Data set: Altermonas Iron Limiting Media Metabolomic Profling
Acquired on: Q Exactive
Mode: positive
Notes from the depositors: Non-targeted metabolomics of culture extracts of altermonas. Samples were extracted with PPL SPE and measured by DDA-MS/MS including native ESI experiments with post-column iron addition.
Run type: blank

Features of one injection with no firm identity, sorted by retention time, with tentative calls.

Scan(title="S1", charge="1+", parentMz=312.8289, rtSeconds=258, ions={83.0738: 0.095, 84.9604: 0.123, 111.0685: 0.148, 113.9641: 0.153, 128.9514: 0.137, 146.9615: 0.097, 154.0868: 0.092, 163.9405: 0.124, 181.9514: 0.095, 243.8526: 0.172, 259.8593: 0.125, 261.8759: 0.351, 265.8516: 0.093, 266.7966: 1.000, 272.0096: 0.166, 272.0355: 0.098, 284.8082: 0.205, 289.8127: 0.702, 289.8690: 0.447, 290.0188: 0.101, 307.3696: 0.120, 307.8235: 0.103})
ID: Likely inorganic or metal-containing ion.

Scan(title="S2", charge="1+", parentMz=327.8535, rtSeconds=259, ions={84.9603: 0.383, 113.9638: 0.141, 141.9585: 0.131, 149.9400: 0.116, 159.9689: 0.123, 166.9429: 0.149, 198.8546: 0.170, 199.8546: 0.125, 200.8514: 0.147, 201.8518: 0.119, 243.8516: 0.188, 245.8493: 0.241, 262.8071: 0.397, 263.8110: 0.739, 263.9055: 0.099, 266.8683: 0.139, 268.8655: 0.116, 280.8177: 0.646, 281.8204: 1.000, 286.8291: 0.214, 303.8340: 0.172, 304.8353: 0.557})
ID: Likely inorganic or metal-containing ion.

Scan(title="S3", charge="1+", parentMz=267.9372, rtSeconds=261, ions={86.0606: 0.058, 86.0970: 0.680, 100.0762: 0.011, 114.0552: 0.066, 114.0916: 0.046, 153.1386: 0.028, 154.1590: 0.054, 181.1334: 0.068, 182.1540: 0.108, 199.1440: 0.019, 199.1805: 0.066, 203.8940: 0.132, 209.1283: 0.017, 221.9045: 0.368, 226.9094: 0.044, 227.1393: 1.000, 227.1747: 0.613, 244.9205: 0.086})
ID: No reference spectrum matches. No confident formula.

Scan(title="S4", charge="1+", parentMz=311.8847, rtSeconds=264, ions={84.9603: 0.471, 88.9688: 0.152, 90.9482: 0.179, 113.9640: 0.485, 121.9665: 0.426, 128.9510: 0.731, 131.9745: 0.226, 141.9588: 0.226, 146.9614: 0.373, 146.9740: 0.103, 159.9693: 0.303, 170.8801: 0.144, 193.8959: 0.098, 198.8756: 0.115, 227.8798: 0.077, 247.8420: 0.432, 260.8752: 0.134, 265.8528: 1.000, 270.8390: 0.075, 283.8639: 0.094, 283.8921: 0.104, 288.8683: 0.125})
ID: Likely inorganic or metal-containing ion.

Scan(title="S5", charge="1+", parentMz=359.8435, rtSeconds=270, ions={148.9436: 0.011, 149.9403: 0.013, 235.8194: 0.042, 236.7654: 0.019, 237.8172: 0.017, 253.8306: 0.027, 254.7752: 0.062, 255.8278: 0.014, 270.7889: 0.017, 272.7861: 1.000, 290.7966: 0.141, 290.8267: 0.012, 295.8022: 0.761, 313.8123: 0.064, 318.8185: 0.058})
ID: Likely inorganic or metal-containing ion.

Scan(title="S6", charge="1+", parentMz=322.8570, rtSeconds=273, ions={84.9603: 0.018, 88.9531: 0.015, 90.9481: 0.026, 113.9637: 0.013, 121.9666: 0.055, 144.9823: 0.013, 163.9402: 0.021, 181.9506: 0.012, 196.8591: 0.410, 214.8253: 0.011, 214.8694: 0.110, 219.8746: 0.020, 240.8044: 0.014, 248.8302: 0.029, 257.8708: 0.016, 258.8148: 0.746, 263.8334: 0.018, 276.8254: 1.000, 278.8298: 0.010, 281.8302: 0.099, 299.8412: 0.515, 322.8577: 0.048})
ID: Likely inorganic or metal-containing ion.

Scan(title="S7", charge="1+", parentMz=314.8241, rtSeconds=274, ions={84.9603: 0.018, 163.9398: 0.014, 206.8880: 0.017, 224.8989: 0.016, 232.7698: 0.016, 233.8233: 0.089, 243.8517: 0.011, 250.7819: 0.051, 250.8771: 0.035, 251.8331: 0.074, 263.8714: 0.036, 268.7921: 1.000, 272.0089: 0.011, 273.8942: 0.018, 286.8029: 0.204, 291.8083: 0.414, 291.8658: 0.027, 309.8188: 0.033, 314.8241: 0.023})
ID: Likely inorganic or metal-containing ion.

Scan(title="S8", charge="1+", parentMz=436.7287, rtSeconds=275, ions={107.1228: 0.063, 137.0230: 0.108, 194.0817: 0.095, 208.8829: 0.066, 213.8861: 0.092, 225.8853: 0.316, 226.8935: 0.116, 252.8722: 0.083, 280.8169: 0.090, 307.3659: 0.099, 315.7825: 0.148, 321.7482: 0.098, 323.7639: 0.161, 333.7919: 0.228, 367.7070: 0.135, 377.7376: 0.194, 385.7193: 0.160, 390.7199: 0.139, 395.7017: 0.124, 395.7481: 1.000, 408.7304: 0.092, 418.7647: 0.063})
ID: Likely inorganic or metal-containing ion.

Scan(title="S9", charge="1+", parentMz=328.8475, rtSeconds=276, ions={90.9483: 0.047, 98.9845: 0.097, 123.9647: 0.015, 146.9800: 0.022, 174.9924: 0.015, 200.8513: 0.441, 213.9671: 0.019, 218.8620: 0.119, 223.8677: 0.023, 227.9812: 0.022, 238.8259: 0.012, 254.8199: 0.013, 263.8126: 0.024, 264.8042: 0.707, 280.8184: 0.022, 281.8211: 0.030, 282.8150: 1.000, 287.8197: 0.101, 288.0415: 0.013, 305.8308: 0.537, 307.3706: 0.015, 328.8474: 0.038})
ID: Likely inorganic or metal-containing ion.

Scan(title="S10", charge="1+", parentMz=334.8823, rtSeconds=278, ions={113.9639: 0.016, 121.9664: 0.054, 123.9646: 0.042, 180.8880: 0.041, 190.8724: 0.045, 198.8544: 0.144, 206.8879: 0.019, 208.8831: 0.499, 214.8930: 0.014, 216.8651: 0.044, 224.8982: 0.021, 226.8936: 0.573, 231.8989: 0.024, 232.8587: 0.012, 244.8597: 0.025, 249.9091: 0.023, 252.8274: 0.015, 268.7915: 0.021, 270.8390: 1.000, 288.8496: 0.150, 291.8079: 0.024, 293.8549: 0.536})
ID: Likely inorganic or metal-containing ion.

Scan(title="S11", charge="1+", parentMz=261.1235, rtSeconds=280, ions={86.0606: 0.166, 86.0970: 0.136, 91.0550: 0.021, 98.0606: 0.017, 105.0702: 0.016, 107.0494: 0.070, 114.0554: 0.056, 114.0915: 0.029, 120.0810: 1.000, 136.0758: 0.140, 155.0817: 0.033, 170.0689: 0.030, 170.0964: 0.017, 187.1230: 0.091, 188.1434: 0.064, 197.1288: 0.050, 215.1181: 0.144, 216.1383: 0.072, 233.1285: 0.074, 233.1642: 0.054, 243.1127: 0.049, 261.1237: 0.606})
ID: [M+H]+ of C14H16N2O3; probably cyclo(-L-Phe-D-6-Hyp), O=C1C(Cc2ccccc2)N=C(O)C2(O)CCCN12 or a near isomer. Likely class: Carboxylic acids and derivatives.
Possible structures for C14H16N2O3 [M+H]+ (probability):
- cyclo(Phe-4-Hyp), O=C1C(Cc2ccccc2)N=C(O)C2CC(O)CN12: 30%
- cyclo(-L-Phe-D-6-Hyp), O=C1C(Cc2ccccc2)N=C(O)C2(O)CCCN12: 22%
- O=C1NC(Cc2ccccc2)C(=O)N2CCC(O)C12: 8%
- 3S-hydroxylcyclo(S-Pro-S-Phe), O=C1NC(Cc2ccccc2)C(=O)N2C(O)CCC12: 6%
- not listed: 34%
Assigned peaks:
- 86.0606 = C4H8NO+
- 86.0970 = C5H12N+
- 107.0494 = C7H7O+
- 114.0554 = C5H8NO2+
- 120.0810 = C8H10N+
- 136.0758 = C8H10NO+
- 187.1230 = C12H15N2+ loss of C2H2O3
- 215.1181 = C13H15N2O+ loss of CH2O2
- 233.1285 = C13H17N2O2+ loss of CO
- 243.1127 = C14H15N2O2+ loss of H2O
- 261.1237 = C14H17N2O3+ (precursor)

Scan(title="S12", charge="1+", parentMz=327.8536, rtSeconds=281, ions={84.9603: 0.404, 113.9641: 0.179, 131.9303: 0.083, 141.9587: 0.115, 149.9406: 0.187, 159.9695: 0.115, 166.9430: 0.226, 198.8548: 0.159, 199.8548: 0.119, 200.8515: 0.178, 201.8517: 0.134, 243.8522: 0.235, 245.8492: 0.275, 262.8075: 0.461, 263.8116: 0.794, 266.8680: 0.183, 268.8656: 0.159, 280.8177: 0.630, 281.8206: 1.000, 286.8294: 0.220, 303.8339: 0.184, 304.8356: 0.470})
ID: Likely inorganic or metal-containing ion.

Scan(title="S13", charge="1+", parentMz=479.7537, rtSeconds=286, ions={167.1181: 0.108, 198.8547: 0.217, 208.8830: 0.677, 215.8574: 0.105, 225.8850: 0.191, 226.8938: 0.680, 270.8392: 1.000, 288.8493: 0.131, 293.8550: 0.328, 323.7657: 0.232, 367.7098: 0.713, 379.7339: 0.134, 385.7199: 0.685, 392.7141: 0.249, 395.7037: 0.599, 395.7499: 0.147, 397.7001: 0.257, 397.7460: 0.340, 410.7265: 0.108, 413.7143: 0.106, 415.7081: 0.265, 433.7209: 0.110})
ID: Likely inorganic or metal-containing ion.

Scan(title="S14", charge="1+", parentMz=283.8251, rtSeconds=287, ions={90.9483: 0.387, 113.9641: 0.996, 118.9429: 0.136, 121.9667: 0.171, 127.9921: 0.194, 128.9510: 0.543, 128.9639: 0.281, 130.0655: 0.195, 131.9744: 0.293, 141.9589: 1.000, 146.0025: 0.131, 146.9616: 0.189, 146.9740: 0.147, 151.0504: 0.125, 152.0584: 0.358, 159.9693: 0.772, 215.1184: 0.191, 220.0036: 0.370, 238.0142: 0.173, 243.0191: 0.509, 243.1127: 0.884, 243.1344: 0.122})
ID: Likely inorganic or metal-containing ion.

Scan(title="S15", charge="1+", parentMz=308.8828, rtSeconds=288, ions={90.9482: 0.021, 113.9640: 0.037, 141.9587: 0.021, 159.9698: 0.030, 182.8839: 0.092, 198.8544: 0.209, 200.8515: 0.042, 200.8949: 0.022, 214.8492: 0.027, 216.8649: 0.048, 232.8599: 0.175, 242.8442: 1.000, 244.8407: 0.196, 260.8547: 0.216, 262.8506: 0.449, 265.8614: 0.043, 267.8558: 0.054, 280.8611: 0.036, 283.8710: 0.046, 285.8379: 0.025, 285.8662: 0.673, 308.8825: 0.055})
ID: Likely inorganic or metal-containing ion.

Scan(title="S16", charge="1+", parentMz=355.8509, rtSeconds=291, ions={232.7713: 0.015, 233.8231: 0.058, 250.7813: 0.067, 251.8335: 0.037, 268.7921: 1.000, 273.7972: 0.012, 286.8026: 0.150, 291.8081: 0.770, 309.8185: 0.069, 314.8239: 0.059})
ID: Likely inorganic or metal-containing ion.

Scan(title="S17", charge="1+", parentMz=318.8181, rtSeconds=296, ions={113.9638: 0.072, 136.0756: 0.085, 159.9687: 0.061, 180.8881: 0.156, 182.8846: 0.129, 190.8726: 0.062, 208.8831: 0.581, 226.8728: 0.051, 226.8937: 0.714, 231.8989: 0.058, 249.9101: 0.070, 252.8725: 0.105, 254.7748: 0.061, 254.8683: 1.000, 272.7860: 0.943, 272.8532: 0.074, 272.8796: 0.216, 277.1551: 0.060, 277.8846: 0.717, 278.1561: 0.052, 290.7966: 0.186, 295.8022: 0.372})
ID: Likely inorganic or metal-containing ion.

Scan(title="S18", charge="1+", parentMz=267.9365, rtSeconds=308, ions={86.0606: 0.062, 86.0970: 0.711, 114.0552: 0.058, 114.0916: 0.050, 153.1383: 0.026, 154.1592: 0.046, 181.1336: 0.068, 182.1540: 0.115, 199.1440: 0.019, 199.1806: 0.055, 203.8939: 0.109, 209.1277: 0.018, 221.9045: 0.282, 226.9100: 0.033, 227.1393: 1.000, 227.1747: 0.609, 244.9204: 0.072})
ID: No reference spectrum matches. No confident formula.

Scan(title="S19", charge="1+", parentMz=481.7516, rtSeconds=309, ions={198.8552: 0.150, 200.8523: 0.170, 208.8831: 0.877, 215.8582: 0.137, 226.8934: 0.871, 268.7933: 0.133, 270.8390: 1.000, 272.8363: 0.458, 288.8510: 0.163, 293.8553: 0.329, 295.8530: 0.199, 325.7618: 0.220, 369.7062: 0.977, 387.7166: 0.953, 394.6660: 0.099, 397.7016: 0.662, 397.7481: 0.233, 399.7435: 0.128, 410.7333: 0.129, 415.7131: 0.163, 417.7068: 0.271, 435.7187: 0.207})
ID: Likely inorganic or metal-containing ion.

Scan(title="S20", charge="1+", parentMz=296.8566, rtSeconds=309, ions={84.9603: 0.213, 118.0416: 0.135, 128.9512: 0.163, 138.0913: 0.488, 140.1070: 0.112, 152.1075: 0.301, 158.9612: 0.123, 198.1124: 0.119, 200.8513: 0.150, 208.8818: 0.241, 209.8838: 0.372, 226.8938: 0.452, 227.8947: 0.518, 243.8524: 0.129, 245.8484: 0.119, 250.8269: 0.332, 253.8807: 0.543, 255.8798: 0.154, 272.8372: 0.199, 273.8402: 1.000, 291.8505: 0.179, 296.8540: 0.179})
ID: Likely inorganic or metal-containing ion.

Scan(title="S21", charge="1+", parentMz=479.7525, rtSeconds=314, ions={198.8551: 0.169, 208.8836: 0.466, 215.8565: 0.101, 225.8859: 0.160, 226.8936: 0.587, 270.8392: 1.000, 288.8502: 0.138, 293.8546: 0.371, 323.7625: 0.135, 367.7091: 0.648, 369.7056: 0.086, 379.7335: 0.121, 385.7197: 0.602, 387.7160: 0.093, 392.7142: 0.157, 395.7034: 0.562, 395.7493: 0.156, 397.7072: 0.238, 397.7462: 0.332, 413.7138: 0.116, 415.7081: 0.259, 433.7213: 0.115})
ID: Likely inorganic or metal-containing ion.

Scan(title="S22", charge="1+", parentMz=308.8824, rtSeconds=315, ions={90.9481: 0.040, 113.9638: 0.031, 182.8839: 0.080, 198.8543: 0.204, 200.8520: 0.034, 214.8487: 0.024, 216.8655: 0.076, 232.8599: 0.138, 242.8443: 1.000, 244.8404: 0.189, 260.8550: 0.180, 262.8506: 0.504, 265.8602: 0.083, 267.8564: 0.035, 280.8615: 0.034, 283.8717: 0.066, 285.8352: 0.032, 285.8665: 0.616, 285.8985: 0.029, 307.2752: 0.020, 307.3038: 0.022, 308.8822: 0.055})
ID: Likely inorganic or metal-containing ion.
